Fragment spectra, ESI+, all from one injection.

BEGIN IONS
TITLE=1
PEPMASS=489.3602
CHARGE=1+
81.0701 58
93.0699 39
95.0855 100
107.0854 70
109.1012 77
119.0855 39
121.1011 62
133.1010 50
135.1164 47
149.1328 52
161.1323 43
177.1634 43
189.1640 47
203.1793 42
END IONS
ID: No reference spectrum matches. No confident formula. Low-mass fragments fit 161.1323 C12H17+, 149.1328 C11H17+, 135.1164 C10H15+, 133.1010 C10H13+, 121.1011 C9H13+, 119.0855 C9H11+, 109.1012 C8H13+, 107.0854 C8H11+, 95.0855 C7H11+, 93.0699 C7H9+, 81.0701 C6H9+. RT 4.6 min.

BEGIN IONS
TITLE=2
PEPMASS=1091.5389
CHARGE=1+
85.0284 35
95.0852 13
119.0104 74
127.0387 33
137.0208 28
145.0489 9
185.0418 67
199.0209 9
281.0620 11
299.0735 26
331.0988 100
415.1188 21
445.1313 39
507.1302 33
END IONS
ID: [M+Na]+ of C54H84O21; probably Soyasaponin bg, CC1=C(O)C(=O)CC(OC2CC(C)(C)CC3C4=CCC5C6(C)CCC(OC7OC(C(=O)O)C(O)C(O)C7OC7OC(CO)C(O)C(O)C7OC7OC(C)C(O)C(O)C7O)C(C)(CO)C6CCC5(C)C4(C)CCC23C)O1 or a near isomer. RT 4.6 min.
Fragment ions: 85.0284: C4H5O2+; 95.0852: C7H11+; 119.0104: C5H4NaO2+; 127.0387: C6H7O3+; 137.0208: C5H6NaO3+; 145.0489: C6H9O4+; 185.0418: C6H10NaO5+; 199.0209: C6H8NaO6+; 281.0620: C11H14NaO7+; 299.0735: C11H16NaO8+; 331.0988: C12H20NaO9+
Structure candidates for C54H84O21 [M+Na]+, most likely first: Soyasaponin bg, CC1=C(O)C(=O)CC(OC2CC(C)(C)CC3C4=CCC5C6(C)CCC(OC7OC(C(=O)O)C(O)C(O)C7OC7OC(CO)C(O)C(O)C7OC7OC(C)C(O)C(O)C7O)C(C)(CO)C6CCC5(C)C4(C)CCC23C)O1 0.46; none of these 0.54

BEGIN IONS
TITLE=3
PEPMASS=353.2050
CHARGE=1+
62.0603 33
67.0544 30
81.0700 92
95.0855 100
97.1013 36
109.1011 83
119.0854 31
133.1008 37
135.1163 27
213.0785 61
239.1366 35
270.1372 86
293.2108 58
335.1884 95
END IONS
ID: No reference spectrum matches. No confident formula. Low-mass fragments fit 135.1163 C10H15+, 133.1008 C10H13+, 119.0854 C9H11+, 109.1011 C8H13+, 97.1013 C7H13+, 95.0855 C7H11+, 81.0700 C6H9+, 67.0544 C5H7+, 62.0603 C2H8NO+. RT 4.7 min.

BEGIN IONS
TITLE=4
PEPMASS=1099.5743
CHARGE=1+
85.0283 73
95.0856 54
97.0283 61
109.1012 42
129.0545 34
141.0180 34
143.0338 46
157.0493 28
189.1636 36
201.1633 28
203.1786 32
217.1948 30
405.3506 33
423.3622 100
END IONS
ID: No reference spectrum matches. No confident formula. Low-mass fragments fit 109.1012 C8H13+, 95.0856 C7H11+, 85.0283 C4H5O2+. RT 4.7 min.

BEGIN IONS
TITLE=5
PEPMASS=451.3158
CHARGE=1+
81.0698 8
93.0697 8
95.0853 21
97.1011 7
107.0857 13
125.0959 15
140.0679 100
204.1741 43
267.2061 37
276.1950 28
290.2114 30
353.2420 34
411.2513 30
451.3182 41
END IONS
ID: The ion is C25H43N2O5+. This scan alone may not settle the call. RT 4.8 min.
Fragment ions: 81.0698: C6H9+; 93.0697: C7H9+; 95.0853: C7H11+; 97.1011: C7H13+; 107.0857: C8H11+; 125.0959: C8H13O+; 204.1741: C14H22N+; 267.2061: C15H27N2O2+ (loss of C10H16O3); 276.1950: C17H26NO2+ (loss of C8H17NO3); 290.2114: C18H28NO2+ (loss of C7H15NO3); 353.2420: C19H33N2O4+ (loss of C6H10O); 451.3182: C25H43N2O5+ precursor

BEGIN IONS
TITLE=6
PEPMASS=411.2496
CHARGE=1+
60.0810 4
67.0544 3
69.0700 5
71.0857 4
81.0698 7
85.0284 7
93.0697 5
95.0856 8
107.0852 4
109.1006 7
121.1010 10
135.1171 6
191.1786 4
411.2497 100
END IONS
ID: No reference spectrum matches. Candidate ion formulas, none certain: C21H35N2O6+ 0.12. Low-mass fragments fit 135.1171 C10H15+, 121.1010 C9H13+, 109.1006 C8H13+, 107.0852 C8H11+, 95.0856 C7H11+, 93.0697 C7H9+, 85.0284 C4H5O2+, 81.0698 C6H9+, 71.0857 C5H11+, 69.0700 C5H9+, 67.0544 C5H7+, 60.0810 C3H10N+. Commonly read as 85.0284 (the acylcarnitine marker), though other structures fit. RT 4.8 min.

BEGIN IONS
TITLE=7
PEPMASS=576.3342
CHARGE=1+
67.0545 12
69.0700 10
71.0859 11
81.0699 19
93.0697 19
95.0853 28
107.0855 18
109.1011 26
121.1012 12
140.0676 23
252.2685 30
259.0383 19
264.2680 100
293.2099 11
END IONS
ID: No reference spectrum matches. Candidate ion formulas, none certain: C32H50NO6S+ 0.19. Low-mass fragments fit 121.1012 C9H13+, 109.1011 C8H13+, 107.0855 C8H11+, 95.0853 C7H11+, 93.0697 C7H9+, 81.0699 C6H9+, 71.0859 C5H11+, 69.0700 C5H9+, 67.0545 C5H7+. RT 4.8 min.

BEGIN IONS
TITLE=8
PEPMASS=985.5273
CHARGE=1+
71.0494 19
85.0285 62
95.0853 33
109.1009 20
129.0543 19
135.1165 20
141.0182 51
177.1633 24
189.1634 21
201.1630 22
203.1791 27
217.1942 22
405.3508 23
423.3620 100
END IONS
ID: Ion C50H81O19+, likely [M+H]+ of C50H80O19; structure open. Class: Prenol lipids. RT 4.9 min.
Fragment ions: 71.0494: C4H7O+; 85.0285: C4H5O2+; 95.0853: C7H11+; 109.1009: C8H13+; 129.0543: C6H9O3+; 135.1165: C10H15+; 141.0182: C6H5O4+; 177.1633: C13H21+; 189.1634: C14H21+; 201.1630: C15H21+; 203.1791: C15H23+; 217.1942: C16H25+; 405.3508: C30H45+; 423.3620: C30H47O+

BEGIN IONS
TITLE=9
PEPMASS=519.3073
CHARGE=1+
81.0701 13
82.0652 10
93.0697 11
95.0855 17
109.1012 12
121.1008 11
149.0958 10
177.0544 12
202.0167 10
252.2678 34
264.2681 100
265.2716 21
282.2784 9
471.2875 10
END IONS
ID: Tentative composition C31H44NaO5+. Another ion of the same compound would help confirm this. Some main peaks are unassigned, so the spectrum may be mixed. RT 4.9 min.

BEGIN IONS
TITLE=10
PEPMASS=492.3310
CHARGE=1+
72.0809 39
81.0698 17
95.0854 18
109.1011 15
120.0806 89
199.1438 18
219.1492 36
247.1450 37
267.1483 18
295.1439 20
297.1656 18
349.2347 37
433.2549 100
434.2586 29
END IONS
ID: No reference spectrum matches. No confident formula. Low-mass fragments fit 120.0806 C8H10N+, 109.1011 C8H13+, 95.0854 C7H11+, 81.0698 C6H9+, 72.0809 C4H10N+. Commonly read as 120.0806 (phenylalanine immonium), though other structures fit. RT 5.0 min.

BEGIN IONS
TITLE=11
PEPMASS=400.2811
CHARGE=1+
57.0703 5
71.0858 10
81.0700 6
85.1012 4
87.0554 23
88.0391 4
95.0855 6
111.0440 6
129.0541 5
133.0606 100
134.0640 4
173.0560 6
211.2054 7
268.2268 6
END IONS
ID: Tentatively CCCCCCCCCCCCCC(=O)NCC(=O)NC(CC(N)=O)C(=O)O or a related isomer (C20H37N3O5, [M+H]+). RT 5.0 min.
Fragment ions: 57.0703: C4H9+; 71.0858: C5H11+; 81.0700: C6H9+; 85.1012: C6H13+; 87.0554: C3H7N2O+; 88.0391: C3H6NO2+; 95.0855: C7H11+; 111.0440: C6H7O2+; 129.0541: C6H9O3+; 133.0606: C4H9N2O3+; 173.0560: C6H9N2O4+; 211.2054: C14H27O+ (loss of C6H11N3O4); 268.2268: C16H30NO2+ (loss of C4H8N2O3)
Structure candidates for C20H37N3O5 [M+H]+, most likely first: CCCCCCCCCCCCCC(=O)NCC(=O)NC(CC(N)=O)C(=O)O 0.67; none of these 0.33

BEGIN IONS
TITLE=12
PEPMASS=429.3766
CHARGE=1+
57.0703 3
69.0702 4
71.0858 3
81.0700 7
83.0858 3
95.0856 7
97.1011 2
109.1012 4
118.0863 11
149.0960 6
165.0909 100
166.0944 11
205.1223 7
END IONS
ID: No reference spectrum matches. No confident formula. Low-mass fragments fit 118.0863 C5H12NO2+, 95.0856 C7H11+, 81.0700 C6H9+. RT 5.0 min.

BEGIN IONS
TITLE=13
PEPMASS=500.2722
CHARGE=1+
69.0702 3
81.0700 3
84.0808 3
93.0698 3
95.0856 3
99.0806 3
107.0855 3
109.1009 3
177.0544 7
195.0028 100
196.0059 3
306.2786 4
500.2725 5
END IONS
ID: Tentative composition C23H44NNaO7P+. RT 5.0 min.
Fragment ions: 177.0544: C10H9O3+; 195.0028: C3H9NaO6P+; 500.2725: C23H44NNaO7P+ precursor

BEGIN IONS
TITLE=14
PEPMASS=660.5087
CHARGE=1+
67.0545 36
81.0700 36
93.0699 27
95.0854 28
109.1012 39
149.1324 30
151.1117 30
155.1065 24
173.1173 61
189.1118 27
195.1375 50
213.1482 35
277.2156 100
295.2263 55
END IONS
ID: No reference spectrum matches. Candidate ion formulas, none certain: C40H71NO4P+ 0.10. Low-mass fragments fit 149.1324 C11H17+, 109.1012 C8H13+, 95.0854 C7H11+, 93.0699 C7H9+, 81.0700 C6H9+, 67.0545 C5H7+. RT 5.0 min.

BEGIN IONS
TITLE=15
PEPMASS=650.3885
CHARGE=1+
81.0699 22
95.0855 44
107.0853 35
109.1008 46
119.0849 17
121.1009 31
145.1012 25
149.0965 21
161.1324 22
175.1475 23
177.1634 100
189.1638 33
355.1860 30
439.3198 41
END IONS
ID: Ion C35H56NO10+, likely [M+NH4]+ of C35H52O10; structure open. RT 5.1 min.
Fragment ions: 81.0699: C6H9+; 95.0855: C7H11+; 107.0853: C8H11+; 109.1008: C8H13+; 119.0849: C9H11+; 121.1009: C9H13+; 145.1012: C11H13+; 149.0965: C10H13O+; 161.1324: C12H17+; 175.1475: C13H19+; 177.1634: C13H21+; 189.1638: C14H21+; 439.3198: C29H43O3+

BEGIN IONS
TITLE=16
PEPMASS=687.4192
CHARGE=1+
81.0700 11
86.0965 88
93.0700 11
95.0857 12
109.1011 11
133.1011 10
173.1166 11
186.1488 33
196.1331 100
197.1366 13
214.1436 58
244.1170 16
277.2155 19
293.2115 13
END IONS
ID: Ion C33H59N4O11+, likely [M+NH4]+ of C33H55N3O11; structure open. Class: Peptidomimetics. RT 5.1 min.
Fragment ions: 81.0700: C6H9+; 86.0965: C5H12N+; 93.0700: C7H9+; 95.0857: C7H11+; 109.1011: C8H13+; 133.1011: C10H13+; 173.1166: C9H17O3+; 186.1488: C10H20NO2+; 196.1331: C11H18NO2+; 214.1436: C11H20NO3+; 244.1170: C11H18NO5+; 277.2155: C18H29O2+; 293.2115: C18H29O3+
Structure candidates for C33H55N3O11 [M+NH4]+, most likely first: CC(C)C1OC(=O)C(C(C)C)N(C)C(=O)C(C(C)C)OC(=O)C(C(C)C(=O)O)N(C)C(=O)C(C(C)C)OC(=O)C(C(C)C)N(C)C1=O (in silico) 0.20; CC(C)C1OC(=O)C(C(C)C)N(C)C(=O)C(C(C)C)OC(=O)C(C(C)C)N(C)C(=O)C(C(C)C(=O)O)OC(=O)C(C(C)C)N(C)C1=O (in silico) 0.03; none of these 0.77

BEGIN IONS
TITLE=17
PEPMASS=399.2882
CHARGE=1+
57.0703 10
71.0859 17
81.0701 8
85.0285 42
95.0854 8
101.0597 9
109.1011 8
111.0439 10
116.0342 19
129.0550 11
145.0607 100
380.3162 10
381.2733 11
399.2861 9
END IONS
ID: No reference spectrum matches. No confident formula. Low-mass fragments fit 145.0607 C5H9N2O3+, 129.0550 C6H9O3+, 116.0342 C4H6NO3+, 109.1011 C8H13+, 95.0854 C7H11+, 85.0285 C4H5O2+, 81.0701 C6H9+, 71.0859 C5H11+, 57.0703 C4H9+. RT 5.1 min.

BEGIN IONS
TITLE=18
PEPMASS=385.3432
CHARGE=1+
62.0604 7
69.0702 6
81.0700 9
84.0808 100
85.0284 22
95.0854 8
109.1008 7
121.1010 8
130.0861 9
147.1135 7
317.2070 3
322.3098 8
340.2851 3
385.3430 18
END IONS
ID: Ion C22H45N2O3+, likely [M+H]+ of C22H44N2O3; structure open. Class: Carboxylic acids and derivatives. RT 5.1 min.
Fragment ions: 62.0604: C2H8NO+; 69.0702: C5H9+; 81.0700: C6H9+; 84.0808: C5H10N+; 85.0284: C4H5O2+; 95.0854: C7H11+; 109.1008: C8H13+; 121.1010: C9H13+; 130.0861: C6H12NO2+; 147.1135: C6H15N2O2+; 322.3098: C21H40NO+ (loss of CH5NO2); 385.3430: C22H45N2O3+ precursor
Structure candidates for C22H44N2O3 [M+H]+, most likely first: 2-amino-6-(hexadecanoylamino)hexanoic acid, CCCCCCCCCCCCCCCC(=O)NCCCCC(N)C(=O)O 0.18; Lys-C16:0, CCCCCCCCCCCCCCCC(=O)NC(CCCCN)C(=O)O 0.12; none of these 0.70

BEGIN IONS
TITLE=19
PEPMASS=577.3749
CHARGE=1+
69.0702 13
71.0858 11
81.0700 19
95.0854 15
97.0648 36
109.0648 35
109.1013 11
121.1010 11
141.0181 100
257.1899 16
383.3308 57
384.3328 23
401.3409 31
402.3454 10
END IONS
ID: Ion C33H53O8+, likely [M+H]+ of C33H52O8; structure open. RT 5.1 min.
Fragment ions: 69.0702: C5H9+; 71.0858: C5H11+; 81.0700: C6H9+; 95.0854: C7H11+; 97.0648: C6H9O+; 109.0648: C7H9O+; 109.1013: C8H13+; 121.1010: C9H13+; 141.0181: C6H5O4+; 257.1899: C18H25O+; 383.3308: C27H43O+ (loss of C6H10O7); 401.3409: C27H45O2+ (loss of C6H8O6)

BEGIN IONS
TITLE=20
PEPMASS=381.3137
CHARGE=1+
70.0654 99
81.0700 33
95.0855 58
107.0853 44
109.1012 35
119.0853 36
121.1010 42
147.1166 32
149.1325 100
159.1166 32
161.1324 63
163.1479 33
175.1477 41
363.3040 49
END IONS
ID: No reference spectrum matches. No confident formula. Mass differences fit H2O to 363.3040. Low-mass fragments fit 163.1479 C12H19+, 161.1324 C12H17+, 159.1166 C12H15+, 149.1325 C11H17+, 147.1166 C11H15+, 121.1010 C9H13+, 119.0853 C9H11+, 109.1012 C8H13+, 107.0853 C8H11+, 95.0855 C7H11+, 81.0700 C6H9+, 70.0654 C4H8N+. Commonly read as 70.0654 (proline immonium), though other structures fit. RT 5.2 min.

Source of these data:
Organism or sample type: Mus musculus
Instrument: Q Exactive
Study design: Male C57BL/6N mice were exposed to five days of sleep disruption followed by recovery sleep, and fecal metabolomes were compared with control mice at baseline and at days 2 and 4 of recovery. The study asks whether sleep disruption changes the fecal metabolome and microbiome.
Method: C18 UHPLC, Q Exactive, positive mode
Material: feces
Strain: C57BL/6N
Study: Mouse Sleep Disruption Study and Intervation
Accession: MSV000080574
